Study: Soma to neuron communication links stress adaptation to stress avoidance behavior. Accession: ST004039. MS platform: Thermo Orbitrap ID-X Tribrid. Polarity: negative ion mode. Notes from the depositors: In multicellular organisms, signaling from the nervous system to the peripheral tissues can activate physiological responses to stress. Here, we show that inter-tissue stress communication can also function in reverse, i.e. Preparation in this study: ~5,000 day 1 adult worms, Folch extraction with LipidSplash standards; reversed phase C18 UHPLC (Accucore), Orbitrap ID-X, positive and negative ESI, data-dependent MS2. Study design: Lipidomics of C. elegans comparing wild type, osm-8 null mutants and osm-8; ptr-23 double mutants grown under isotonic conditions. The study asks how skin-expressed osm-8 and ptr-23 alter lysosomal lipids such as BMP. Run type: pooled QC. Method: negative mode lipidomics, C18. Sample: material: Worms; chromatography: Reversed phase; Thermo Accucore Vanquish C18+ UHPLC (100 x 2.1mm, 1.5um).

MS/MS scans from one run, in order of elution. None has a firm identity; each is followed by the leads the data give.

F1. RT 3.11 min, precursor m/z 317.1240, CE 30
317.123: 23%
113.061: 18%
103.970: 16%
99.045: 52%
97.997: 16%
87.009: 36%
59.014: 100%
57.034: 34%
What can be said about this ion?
Ion formula probably C14H21O8-. (p = 0.57) The spectrum may be mixed.
Fragment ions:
  57.034 = C3H5O-
  59.014 = C2H3O2-
  87.009 = C3H3O3-
  99.045 = C5H7O2-
  113.061 = C6H9O2-
  317.123 = C14H21O8- (precursor)

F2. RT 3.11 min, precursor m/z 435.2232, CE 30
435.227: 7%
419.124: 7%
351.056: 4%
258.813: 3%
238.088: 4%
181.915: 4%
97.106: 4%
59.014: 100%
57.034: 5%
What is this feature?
Ion formula probably C20H35O10-. A better scan would help confirm this. (p = 0.82) The spectrum may be mixed.
Fragment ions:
  57.034 = C3H5O-
  59.014 = C2H3O2-
  435.227 = C20H35O10- (precursor)

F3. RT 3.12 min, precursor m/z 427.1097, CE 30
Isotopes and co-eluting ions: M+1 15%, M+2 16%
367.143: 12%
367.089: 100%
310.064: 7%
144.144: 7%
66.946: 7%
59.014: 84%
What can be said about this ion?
Precursor loses C2H4O2 to 367.089. Ranked ion formulas (unconfirmed): C26H20O4P- (score 0.83, explains 71%); C19H24ClN2O5S- (score 0.13, explains 82%). Top candidate: [M-H]- of C26H21O4P. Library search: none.
